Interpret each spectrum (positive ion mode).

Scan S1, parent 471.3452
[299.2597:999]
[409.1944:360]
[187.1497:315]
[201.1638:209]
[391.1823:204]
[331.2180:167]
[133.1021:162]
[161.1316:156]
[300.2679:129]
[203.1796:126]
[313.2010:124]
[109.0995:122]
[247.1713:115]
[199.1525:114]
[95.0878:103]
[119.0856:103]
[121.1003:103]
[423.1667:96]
Best ion formula, uncertain: C30H47O4+. A better scan would help confirm this. It comes off at 383 s.
Fragment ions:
  119.0856: C9H11+
  133.1021: C10H13+
  187.1497: C14H19+
  247.1713: C16H23O2+
  299.2597: C18H35O3+

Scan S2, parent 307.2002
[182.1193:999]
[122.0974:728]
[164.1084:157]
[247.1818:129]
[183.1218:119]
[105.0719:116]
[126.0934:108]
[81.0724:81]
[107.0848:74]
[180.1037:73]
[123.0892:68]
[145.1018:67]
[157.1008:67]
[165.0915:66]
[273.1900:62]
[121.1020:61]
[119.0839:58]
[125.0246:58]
Low-mass fragments fit 122.0974 C8H12N+, 121.1020 C9H13+. No confident formula. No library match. It comes off at 264 s.

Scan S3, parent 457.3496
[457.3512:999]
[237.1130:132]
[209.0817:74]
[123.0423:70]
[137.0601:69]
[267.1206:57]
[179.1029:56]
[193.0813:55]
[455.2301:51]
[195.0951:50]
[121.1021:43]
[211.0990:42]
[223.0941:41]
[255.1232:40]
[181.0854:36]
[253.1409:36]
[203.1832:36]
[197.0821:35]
Low-mass fragments fit 121.1021 C9H13+. No confident formula. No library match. It comes off at 475 s.

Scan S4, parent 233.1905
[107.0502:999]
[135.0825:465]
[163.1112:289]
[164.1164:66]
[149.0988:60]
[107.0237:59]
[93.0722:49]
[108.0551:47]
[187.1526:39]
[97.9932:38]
Best ion formula, uncertain: C16H25O+. The call may need more than this one scan. It comes off at 406 s.
Fragment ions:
  107.0502: C7H7O+

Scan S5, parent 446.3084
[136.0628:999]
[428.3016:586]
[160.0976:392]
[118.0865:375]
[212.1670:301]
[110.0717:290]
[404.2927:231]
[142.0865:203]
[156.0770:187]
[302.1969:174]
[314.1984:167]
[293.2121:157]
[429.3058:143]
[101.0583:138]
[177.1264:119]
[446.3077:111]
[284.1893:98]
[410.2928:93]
Losses from the precursor: H2O to 428.3016. Low-mass fragments fit 156.0770 C6H10N3O2+, 118.0865 C5H12NO2+, 110.0717 C5H8N3+. Often a marker: 110.0717 (histidine immonium); isomers are possible. No confident formula. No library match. It comes off at 257 s.

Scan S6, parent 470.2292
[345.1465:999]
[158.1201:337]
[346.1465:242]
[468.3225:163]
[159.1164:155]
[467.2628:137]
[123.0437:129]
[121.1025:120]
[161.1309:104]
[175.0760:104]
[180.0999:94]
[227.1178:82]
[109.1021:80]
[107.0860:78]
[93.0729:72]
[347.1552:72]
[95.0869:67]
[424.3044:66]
Low-mass fragments fit 121.1025 C9H13+, 109.1021 C8H13+, 107.0860 C8H11+, 95.0869 C7H11+. No confident formula. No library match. It comes off at 263 s.

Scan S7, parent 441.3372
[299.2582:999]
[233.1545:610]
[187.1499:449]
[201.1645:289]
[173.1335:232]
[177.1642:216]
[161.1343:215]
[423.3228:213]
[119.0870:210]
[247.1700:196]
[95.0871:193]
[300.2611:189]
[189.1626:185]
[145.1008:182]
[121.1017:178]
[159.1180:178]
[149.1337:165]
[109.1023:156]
Composition C29H45O3+; not identified further. It comes off at 363 s.
Fragment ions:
  95.0871: C7H11+
  109.1023: C8H13+
  119.0870: C9H11+
  121.1017: C9H13+
  149.1337: C11H17+
  159.1180: C12H15+
  161.1343: C12H17+
  173.1335: C13H17+
  177.1642: C13H21+
  187.1499: C14H19+
  201.1645: C15H21+
  233.1545: C15H21O2+
  247.1700: C16H23O2+
Chance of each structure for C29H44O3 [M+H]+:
  Akebonic Acid, C=C1CCC2(C(=O)O)CCC3(C)C(=CCC4C5(C)CCC(O)C(C)(C)C5CCC43C)C2C1, p=0.12
  not listed, p=0.88

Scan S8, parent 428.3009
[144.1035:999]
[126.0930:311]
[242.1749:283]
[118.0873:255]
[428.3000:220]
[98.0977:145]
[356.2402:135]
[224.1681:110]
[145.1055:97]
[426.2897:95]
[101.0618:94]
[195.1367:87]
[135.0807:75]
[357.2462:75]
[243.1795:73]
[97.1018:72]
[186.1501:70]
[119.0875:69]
Best ion formula, uncertain: C23H42NO6+. It comes off at 260 s.
Fragment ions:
  97.1018: C7H13+
  98.0977: C6H12N+
  118.0873: C5H12NO2+
  126.0930: C7H12NO+
  135.0807: C9H11O+
  144.1035: C7H14NO2+
  186.1501: C10H20NO2+
  357.2462: C23H33O3+ loss of H9NO3
  428.3000: precursor

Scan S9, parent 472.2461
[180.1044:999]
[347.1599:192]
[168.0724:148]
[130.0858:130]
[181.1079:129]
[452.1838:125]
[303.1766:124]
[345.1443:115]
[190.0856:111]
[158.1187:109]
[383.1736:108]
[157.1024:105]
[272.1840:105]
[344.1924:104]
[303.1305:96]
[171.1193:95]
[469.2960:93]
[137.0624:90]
Low-mass fragments fit 157.1024 C12H13+. No confident formula. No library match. It comes off at 250 s.

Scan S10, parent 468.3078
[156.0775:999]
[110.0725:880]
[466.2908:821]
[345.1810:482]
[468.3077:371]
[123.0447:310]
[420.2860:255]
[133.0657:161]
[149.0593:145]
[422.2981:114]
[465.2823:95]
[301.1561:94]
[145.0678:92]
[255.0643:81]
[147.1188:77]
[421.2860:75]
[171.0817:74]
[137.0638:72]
Best ion formula, uncertain: C24H42N3O6+. It comes off at 239 s.
Fragment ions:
  110.0725: C5H8N3+
  133.0657: C9H9O+
  147.1188: C11H15+
  149.0593: C7H7N3O+•
  156.0775: C6H10N3O2+
  171.0817: C12H11O+
  255.0643: C10H11N2O6+
  468.3077: precursor

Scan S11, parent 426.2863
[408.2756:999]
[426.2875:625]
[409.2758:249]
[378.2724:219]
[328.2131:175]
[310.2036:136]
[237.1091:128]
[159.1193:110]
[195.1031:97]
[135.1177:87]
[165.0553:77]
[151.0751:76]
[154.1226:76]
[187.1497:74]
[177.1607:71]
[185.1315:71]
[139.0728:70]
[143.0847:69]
Ion C23H40NO6+, likely [M+H]+ of C23H39NO6; structure open. It comes off at 313 s.
Fragment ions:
  135.1177: C10H15+
  165.0553: C9H9O3+
  187.1497: C14H19+
  195.1031: C11H15O3+
  310.2036: C17H28NO4+
  328.2131: C17H30NO5+ loss of C6H10O
  408.2756: C23H38NO5+ loss of H2O
  426.2875: precursor
Chance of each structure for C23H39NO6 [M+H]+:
  Prostaglandin E2 serinol amide, CCCCCC(O)C=CC1C(O)CC(=O)C1CC=CCCCC(=O)NC(CO)CO, p=0.43
  not listed, p=0.57

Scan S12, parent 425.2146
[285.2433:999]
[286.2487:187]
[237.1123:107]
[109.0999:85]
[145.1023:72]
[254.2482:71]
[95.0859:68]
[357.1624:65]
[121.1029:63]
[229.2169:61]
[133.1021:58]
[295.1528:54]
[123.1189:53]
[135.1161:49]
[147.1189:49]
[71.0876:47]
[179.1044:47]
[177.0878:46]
Low-mass fragments fit 145.1023 C11H13+, 133.1021 C10H13+, 121.1029 C9H13+, 95.0859 C7H11+. No confident formula. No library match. It comes off at 341 s.

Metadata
Source: Ceratotherium simum simum
MS platform: maXis
Study design: Untargeted metabolomics of fecal extracts from southern white rhinoceros sampled as numbered animals and wells.
Preparation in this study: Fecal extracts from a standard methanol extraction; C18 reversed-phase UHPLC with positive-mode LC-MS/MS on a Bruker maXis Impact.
Sample: method: C18 RP-UHPLC, positive mode, Bruker maXis Impact; material: feces; extract: methanol
Title: SD Zoo - TheWilds - Maxis
